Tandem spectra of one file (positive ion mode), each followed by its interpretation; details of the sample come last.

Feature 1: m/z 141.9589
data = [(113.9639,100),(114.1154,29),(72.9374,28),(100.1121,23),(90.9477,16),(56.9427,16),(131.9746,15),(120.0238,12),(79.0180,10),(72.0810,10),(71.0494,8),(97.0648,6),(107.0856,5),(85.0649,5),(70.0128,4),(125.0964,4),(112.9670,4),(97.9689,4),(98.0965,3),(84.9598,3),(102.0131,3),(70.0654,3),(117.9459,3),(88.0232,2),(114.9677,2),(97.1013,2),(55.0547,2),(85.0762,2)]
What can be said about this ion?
Likely inorganic or metal-containing ion. RT = 4.0 min

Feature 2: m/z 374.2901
data = [(227.1277,100),(125.0964,94,"C8H13O+"),(95.0855,78,"C7H11+"),(171.1017,78,"C9H15O3+"),(107.0857,71,"C8H11+"),(293.2122,69,"C18H29O3+ loss of C2H11NO2"),(155.1068,67,"C9H15O2+"),(113.0598,66,"C6H9O2+"),(93.0699,59,"C7H9+"),(109.1014,58,"C8H13+"),(169.0861,55,"C9H13O3+"),(123.0806,52,"C8H11O+"),(119.0858,52,"C9H11+"),(99.0441,51,"C5H7O2+"),(81.0700,50,"C6H9+"),(109.0650,47,"C7H9O+"),(153.0913,45,"C9H13O2+"),(141.0912,45,"C8H13O2+"),(339.2165,43),(139.1121,41,"C9H15O+"),(69.0702,41,"C5H9+"),(189.1125,38,"C9H17O4+ loss of C11H23NO"),(79.0544,37,"C6H7+"),(183.1019,36,"C10H15O3+ loss of C10H25NO2"),(97.0648,36,"C6H9O+"),(151.1118,35,"C10H15O+"),(99.0804,35,"C6H11O+"),(111.0806,33,"C7H11O+"),(85.0648,32,"C5H9O+"),(83.0856,31,"C6H11+"),(151.0757,31,"C9H11O2+"),(121.1011,31,"C9H13+"),(83.0493,30,"C5H7O+"),(149.0964,29,"C10H13O+"),(133.1016,28,"C10H13+"),(135.1171,28,"C10H15+")]
Annotation?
C20H40NO5+; most likely C20H36O5 as [M+NH4]+. No structure assigned. This scan alone may not settle the call. RT = 4.1 min

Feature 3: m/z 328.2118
data = [(275.2007,100),(123.0807,88,"C8H11O+"),(293.1752,72,"C17H25O4+ loss of H2O + NH3"),(293.2106,72),(195.1022,60,"C11H15O3+ loss of C6H15NO2"),(95.0854,56,"C7H11+"),(155.1068,54,"C9H15O2+ loss of C8H15NO3"),(93.0699,54,"C7H9+"),(125.0963,53,"C8H13O+"),(149.0963,50,"C10H13O+ loss of C7H17NO4"),(81.0700,48,"C6H9+"),(121.1014,48,"C9H13+"),(141.0912,42,"C8H13O2+ loss of C9H17NO3"),(99.0441,42,"C5H7O2+"),(167.1069,41,"C10H15O2+ loss of C7H15NO3"),(107.0857,40,"C8H11+"),(97.0649,39,"C6H9O+"),(127.1119,38,"C8H15O+"),(109.1014,37,"C8H13+"),(89.0597,35),(275.1646,34,"C17H23O3+ loss of 2 H2O + NH3"),(133.1016,34,"C10H13+ loss of C7H17NO5"),(257.1899,33),(111.0806,33,"C7H11O+"),(139.1121,32,"C9H15O+ loss of C8H15NO4"),(217.1586,31,"C15H21O+ loss of C2H9NO4"),(189.1275,31),(147.1175,31,"C11H15+ loss of C6H15NO5"),(131.0859,29,"C10H11+ loss of C7H19NO5"),(328.2120,28,"C17H30NO5+ precursor"),(135.1173,27,"C10H15+ loss of C7H15NO5"),(99.0806,27,"C6H11O+"),(119.0858,27,"C9H11+"),(311.1854,25,"C17H27O5+ loss of NH3"),(67.0546,24,"C5H7+"),(171.1170,24,"C13H15+ loss of C4H15NO5")]
Best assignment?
Best ion formula, uncertain: C17H30NO5+. Another ion of the same compound would help confirm this. RT = 4.0 min

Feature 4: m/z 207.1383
data = [(84.9598,100),(189.1277,84,"C13H17O+ loss of H2O"),(207.1383,59,"C13H19O2+ precursor"),(149.0963,54,"C10H13O+ loss of C3H6O"),(107.0857,53,"C8H11+ loss of C5H8O2"),(109.0650,46,"C7H9O+ loss of C6H10O"),(125.9866,40),(135.0807,35,"C9H11O+ loss of C4H8O"),(71.0494,33,"C4H7O+ loss of C9H12O"),(143.9971,32),(93.0699,31,"C7H9+ loss of C6H10O2"),(137.0964,31,"C9H13O+ loss of C4H6O"),(123.0806,28,"C8H11O+ loss of C5H8O"),(147.1173,26,"C11H15+ loss of C2H4O2"),(95.0855,22,"C7H11+ loss of C6H8O2"),(131.0860,21,"C10H11+ loss of C3H8O2"),(119.0857,19,"C9H11+ loss of C4H8O2"),(95.0491,19,"C6H7O+ loss of C7H12O"),(125.0965,17,"C8H13O+ loss of C5H6O"),(145.1015,17,"C11H13+ loss of C2H6O2"),(165.1276,17,"C11H17O+ loss of C2H2O"),(105.0700,17,"C8H9+ loss of C5H10O2"),(190.1311,15),(81.0701,15,"C6H9+ loss of C7H10O2"),(147.0806,14,"C10H11O+ loss of C3H8O"),(133.1014,13,"C10H13+ loss of C3H6O2"),(102.9704,12),(121.1014,12,"C9H13+ loss of C4H6O2"),(109.1014,11,"C8H13+ loss of C5H6O2"),(83.0493,11,"C5H7O+ loss of C8H12O"),(97.0648,10,"C6H9O+ loss of C7H10O"),(85.0649,8,"C5H9O+ loss of C8H10O"),(171.1172,8,"C13H15+ loss of 2 H2O"),(111.0806,8,"C7H11O+ loss of C6H8O"),(99.0440,8,"C5H7O2+ loss of C8H12"),(91.0542,7,"C7H7+ loss of C6H12O2")]
Which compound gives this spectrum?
Ion formula C13H19O2+; adduct and structure open. RT = 4.1 min

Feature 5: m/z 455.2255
data = [(455.2252,100,"C21H36NaO9+ precursor"),(211.0943,30,"C9H16NaO4+"),(267.1205,22,"C12H20NaO5+ loss of C9H16O4"),(125.0964,14,"C8H13O+"),(123.0808,11,"C8H11O+"),(95.0492,10,"C6H7O+"),(95.0855,8,"C7H11+"),(245.1382,7,"C12H21O5+"),(143.1070,7,"C8H15O2+"),(189.1128,6,"C9H17O4+"),(149.0963,6,"C10H13O+"),(81.0701,6,"C6H9+"),(107.0857,6,"C8H11+"),(97.1013,6,"C7H13+"),(99.0441,6,"C5H7O2+"),(93.0700,6,"C7H9+"),(127.0757,6,"C7H11O2+"),(153.0912,6,"C9H13O2+"),(135.0808,5,"C9H11O+"),(137.0963,5,"C9H13O+"),(147.1171,5,"C11H15+"),(133.1013,5,"C10H13+"),(183.1018,5,"C10H15O3+"),(212.0982,5),(211.1331,5,"C12H19O3+"),(121.1014,5,"C9H13+"),(375.2531,5),(55.0547,5,"C4H7+"),(159.1169,5,"C12H15+"),(119.0859,4,"C9H11+"),(99.0805,4,"C6H11O+"),(151.0756,4,"C9H11O2+"),(357.2430,4),(155.1070,4,"C9H15O2+"),(171.1019,4,"C9H15O3+"),(209.1177,4,"C12H17O3+")]
Annotation?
Best ion formula, uncertain: C21H36NaO9+. RT = 4.0 min

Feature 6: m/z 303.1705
data = [(303.1703,100,"C17H23N2O3+ precursor"),(243.1492,73,"C15H19N2O+ loss of C2H4O2"),(244.1529,12),(166.0864,12,"C9H12NO2+ loss of C8H11NO"),(180.1022,6,"C10H14NO2+ loss of C7H9NO"),(285.1600,5,"C17H21N2O2+ loss of H2O"),(148.0760,4,"C9H10NO+ loss of C8H13NO2"),(124.0760,4,"C7H10NO+ loss of C10H13NO2"),(230.1415,4),(267.1491,2),(90.9767,2),(287.1391,2)]
Best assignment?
Tentatively CCC1=C(C)C(=O)NC1=Cc1[nH]c(C)c(CCC(=O)O)c1C or a related isomer (C17H22N2O3, [M+H]+). Class: Tetrapyrroles and derivatives. RT = 4.0 min.
Possible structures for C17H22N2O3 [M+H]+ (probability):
CCC1=C(C)C(=O)NC1=Cc1[nH]c(C)c(CCC(=O)O)c1C, p=29%
CCC1=C(CC)C(=Cc2[nH]cc(CCC(=O)O)c2C)NC1=O, p=5%
CCC1=C(C)C(=O)NC1=Cc1cc(C)c(CCCC(=O)O)[nH]1, p=4%
not listed, p=62%

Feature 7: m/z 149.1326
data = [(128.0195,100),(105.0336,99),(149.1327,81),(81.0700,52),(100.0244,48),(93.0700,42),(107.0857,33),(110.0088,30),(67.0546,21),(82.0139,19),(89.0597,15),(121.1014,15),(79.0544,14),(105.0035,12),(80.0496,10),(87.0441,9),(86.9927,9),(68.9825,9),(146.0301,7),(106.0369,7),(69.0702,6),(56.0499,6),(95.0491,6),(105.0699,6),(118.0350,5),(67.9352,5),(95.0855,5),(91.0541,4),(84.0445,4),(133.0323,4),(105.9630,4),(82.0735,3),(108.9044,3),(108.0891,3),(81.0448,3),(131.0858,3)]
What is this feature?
Ion formula C11H17+; adduct and structure open. RT = 4.1 min

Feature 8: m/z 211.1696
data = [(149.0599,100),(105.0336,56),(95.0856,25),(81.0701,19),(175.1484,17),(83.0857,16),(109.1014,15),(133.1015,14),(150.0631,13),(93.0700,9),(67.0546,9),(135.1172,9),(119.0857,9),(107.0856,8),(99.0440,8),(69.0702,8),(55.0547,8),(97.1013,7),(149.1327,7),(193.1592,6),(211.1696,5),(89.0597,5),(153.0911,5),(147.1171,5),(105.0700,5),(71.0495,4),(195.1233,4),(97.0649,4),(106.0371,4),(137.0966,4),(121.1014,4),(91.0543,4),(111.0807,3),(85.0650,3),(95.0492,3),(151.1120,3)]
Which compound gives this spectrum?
C13H23O2+; most likely C13H22O2 as [M+H]+. No structure assigned. RT = 4.2 min

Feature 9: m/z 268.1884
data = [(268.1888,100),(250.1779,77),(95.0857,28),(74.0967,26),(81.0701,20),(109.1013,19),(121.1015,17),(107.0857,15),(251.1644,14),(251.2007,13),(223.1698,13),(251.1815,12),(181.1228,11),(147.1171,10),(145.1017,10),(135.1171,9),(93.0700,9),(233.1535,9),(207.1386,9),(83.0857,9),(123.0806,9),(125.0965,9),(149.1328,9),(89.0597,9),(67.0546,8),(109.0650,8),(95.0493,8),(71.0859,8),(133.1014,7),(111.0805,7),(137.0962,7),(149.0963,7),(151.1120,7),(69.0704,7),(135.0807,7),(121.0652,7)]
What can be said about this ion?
Precursor loses H2O to 250.1779. Fragments with one fitting formula: 89.0597 C4H9O2+, 83.0857 C6H11+, 74.0967 C4H12N+, 71.0859 C5H11+, 69.0704 C5H9+, 67.0546 C5H7+. Formula candidates: C13H27NNaO3+, score 0.27. RT = 4.2 min

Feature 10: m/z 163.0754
data = [(105.0336,100,"C7H5O+ loss of C3H6O"),(57.0704,33),(89.0598,33),(122.0967,29),(163.0755,26,"C10H11O2+ precursor"),(55.0547,15,"C4H7+ loss of C6H4O2"),(107.0704,10),(139.9825,6),(101.0962,6),(106.0369,6),(107.0858,4,"C8H11+ loss of C2O2"),(83.0858,4),(85.0286,3),(95.0493,3),(140.0306,3),(113.9641,3),(109.0763,2),(99.0442,2)]
What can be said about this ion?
C10H11O2+; most likely C10H10O2 as [M+H]+. No structure assigned. This scan alone may not settle the call. RT = 4.2 min.
Possible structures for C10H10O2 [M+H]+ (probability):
Allyl benzoate, C=CCOC(=O)c1ccccc1, p=26%
Benzoylacetone, CC(=O)CC(=O)c1ccccc1, p=20%
cyclopropyl benzoate, O=C(OC1CC1)c1ccccc1, p=8%
3-hydroxy-1-phenylbut-3-en-1-one, C=C(O)CC(=O)c1ccccc1, p=7%
not listed, p=39%

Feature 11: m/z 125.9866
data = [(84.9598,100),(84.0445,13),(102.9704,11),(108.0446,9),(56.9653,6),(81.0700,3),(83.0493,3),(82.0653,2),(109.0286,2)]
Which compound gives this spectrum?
Reads as calcium adduct ion (CaC3H4NO2+). RT = 4.2 min

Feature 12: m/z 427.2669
data = [(427.2669,100,"C21H40NaO7+ precursor"),(183.1020,33,"C10H15O3+"),(411.2375,16),(123.0807,14,"C8H11O+"),(81.0701,14,"C6H9+"),(125.0963,13,"C8H13O+"),(393.2275,13),(95.0855,13,"C7H11+"),(99.0441,12,"C5H7O2+"),(107.0857,12,"C8H11+"),(149.0599,11,"C9H9O2+"),(147.1171,10,"C11H15+"),(93.0699,10,"C7H9+"),(109.1014,10,"C8H13+"),(223.1330,9,"C13H19O3+"),(71.0494,8,"C4H7O+"),(153.0911,8,"C9H13O2+"),(127.0757,8,"C7H11O2+"),(97.0648,8,"C6H9O+"),(139.0756,7,"C8H11O2+"),(155.1068,7,"C9H15O2+"),(375.2170,7),(165.0911,7,"C10H13O2+"),(167.1069,7,"C10H15O2+"),(95.0492,7,"C6H7O+"),(149.0963,7,"C10H13O+"),(125.0600,7,"C7H9O2+"),(121.1014,7,"C9H13+"),(137.0967,7,"C9H13O+"),(145.1015,6,"C11H13+"),(133.1014,6,"C10H13+"),(83.0492,6,"C5H7O+"),(357.2065,6),(85.0650,6,"C5H9O+"),(375.2542,6),(135.0807,6,"C9H11O+")]
Best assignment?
C21H40NaO7+; most likely C21H40O7 as [M+Na]+. No structure assigned. Another ion of the same compound would help confirm this. RT = 4.2 min

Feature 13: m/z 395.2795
data = [(289.1548,100),(125.0964,45,"C8H13O+"),(127.1120,41,"C8H15O+"),(107.0493,37,"C7H7O+"),(107.0856,29,"C8H11+"),(155.1068,22,"C9H15O2+"),(81.0701,22,"C6H9+"),(85.0649,20,"C5H9O+"),(229.1338,19),(165.1274,18,"C11H17O+"),(123.0807,18,"C8H11O+"),(93.0700,18,"C7H9+"),(95.0855,18,"C7H11+"),(109.1014,18,"C8H13+"),(209.1537,17,"C13H21O2+ loss of C10H18O3"),(133.1015,17,"C10H13+"),(173.1329,16,"C13H17+"),(290.1583,16),(189.1278,16,"C13H17O+"),(151.1119,15,"C10H15O+"),(121.1015,15,"C9H13+"),(193.1591,15,"C13H21O+"),(99.0806,15,"C6H11O+"),(147.1172,15,"C11H15+"),(99.0441,14,"C5H7O2+"),(145.1012,13,"C11H13+"),(149.0963,13,"C10H13O+"),(377.2691,13,"C23H37O4+ loss of H2O"),(221.1539,12,"C14H21O2+ loss of C9H18O3"),(71.0495,12,"C4H7O+"),(127.0756,12,"C7H11O2+"),(191.1434,12,"C13H19O+"),(119.0858,12,"C9H11+"),(295.2271,11,"C18H31O3+ loss of C5H8O2"),(163.1117,11,"C11H15O+"),(159.1169,11,"C12H15+")]
Annotation?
Best ion formula, uncertain: C23H39O5+. RT = 4.1 min

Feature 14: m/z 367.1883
data = [(180.9899,100,"C6H6KO4+ loss of C12H26O"),(152.9949,32,"C5H6KO3+"),(162.9792,20,"C6H4KO3+"),(134.9845,9,"C5H4KO2+"),(237.0526,6,"C10H14KO4+ loss of C8H18O"),(311.1250,6,"C14H24KO5+ loss of C4H8"),(57.0340,5,"C3H5O+"),(181.9935,4),(57.0704,4),(81.0700,4),(199.0007,3),(59.0496,3),(157.1223,3),(99.0442,3),(163.1117,2),(95.0857,2),(107.0857,2),(99.0804,2)]
Which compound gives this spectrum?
C18H32KO5+; most likely C18H32O5 as [M+K]+. No structure assigned. Another ion of the same compound would help confirm this. RT = 4.2 min

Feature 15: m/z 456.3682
data = [(385.3102,100,"C26H41O2+ loss of H9NO3"),(129.0913,41,"C7H13O2+"),(386.3137,39),(403.3205,36,"C26H43O3+ loss of 2 H2O + NH3"),(149.0365,26),(349.2894,22),(367.2991,20,"C26H39O+ loss of H11NO4"),(95.0855,19,"C7H11+"),(111.0805,17,"C7H11O+"),(93.0700,16,"C7H9+"),(125.0963,15,"C8H13O+"),(161.0363,14),(253.1952,14),(107.0856,14,"C8H11+"),(147.1171,14,"C11H15+"),(161.1325,14,"C12H17+"),(323.2733,14,"C24H35+ loss of C2H15NO5"),(121.1016,13,"C9H13+"),(159.1170,13,"C12H15+"),(71.0495,13,"C4H7O+"),(227.1798,13,"C17H23+"),(81.0700,12,"C6H9+"),(239.1796,11,"C18H23+"),(351.1937,11),(133.1014,11,"C10H13+"),(135.1172,11,"C10H15+"),(145.1014,11,"C11H13+"),(109.1014,10,"C8H13+"),(215.1798,10,"C16H23+"),(404.3242,10),(113.0962,10,"C7H13O+"),(119.0858,9,"C9H11+"),(109.0650,9,"C7H9O+"),(83.0857,9,"C6H11+"),(261.1613,9),(213.1640,9,"C16H21+")]
Annotation?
Tentatively CC(O)C(O)CCC(C)C1CCC2C3C(O)CC4CC(O)CCC4(C)C3CC(O)C12C or a related isomer (C26H46O5, [M+NH4]+). Class: Steroids and steroid derivatives. RT = 4.2 min.
Possible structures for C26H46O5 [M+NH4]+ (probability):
CC(O)C(O)CCC(C)C1CCC2C3C(O)CC4CC(O)CCC4(C)C3CC(O)C12C, p=22%
CC(CCC(O)CCO)C1CCC2C3C(O)CC4CC(O)CCC4(C)C3CC(O)C12C, p=13%
not listed, p=65%

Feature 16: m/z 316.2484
data = [(237.1849,100,"C15H25O2+ loss of C2H9NO2"),(201.1643,52,"C15H21+ loss of C2H13NO4"),(219.1743,47,"C15H23O+ loss of C2H11NO3"),(95.0855,45,"C7H11+"),(81.0700,36,"C6H9+"),(59.0496,31,"C3H7O+"),(109.1013,27,"C8H13+"),(93.0700,24,"C7H9+"),(265.1797,18),(121.1013,18,"C9H13+ loss of C8H21NO4"),(135.1172,17,"C10H15+ loss of C7H19NO4"),(139.0757,15,"C8H11O2+ loss of C9H23NO2"),(111.0806,15,"C7H11O+"),(283.1905,14),(123.1168,14,"C9H15+ loss of C8H19NO4"),(137.0964,14,"C9H13O+ loss of C8H21NO3"),(99.0441,12,"C5H7O2+"),(107.0855,10,"C8H11+"),(125.0964,9,"C8H13O+ loss of C9H21NO3"),(101.0598,9,"C5H9O2+"),(163.1481,9,"C12H19+ loss of C5H15NO4"),(141.0914,9,"C8H13O2+ loss of C9H21NO2"),(67.0546,9,"C5H7+"),(83.0857,9,"C6H11+"),(145.1013,8,"C11H13+ loss of C6H21NO4"),(119.0859,7,"C9H11+ loss of C8H23NO4"),(133.1015,7,"C10H13+ loss of C7H21NO4"),(99.0806,7,"C6H11O+"),(123.0806,7,"C8H11O+ loss of C9H23NO3"),(153.0911,7,"C9H13O2+ loss of C8H21NO2"),(151.1119,7,"C10H15O+ loss of C7H19NO3"),(97.1013,7,"C7H13+"),(157.0860,6,"C8H13O3+ loss of C9H21NO"),(109.0650,6,"C7H9O+"),(177.1637,6),(247.1692,6)]
Annotation?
C17H34NO4+; most likely C17H30O4 as [M+NH4]+. No structure assigned. RT = 4.1 min

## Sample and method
Sample origin: Homo sapiens
Instrument: Q Exactive
Study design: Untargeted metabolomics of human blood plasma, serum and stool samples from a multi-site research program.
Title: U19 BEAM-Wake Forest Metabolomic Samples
Keywords: Serum, Plasma, Fecal
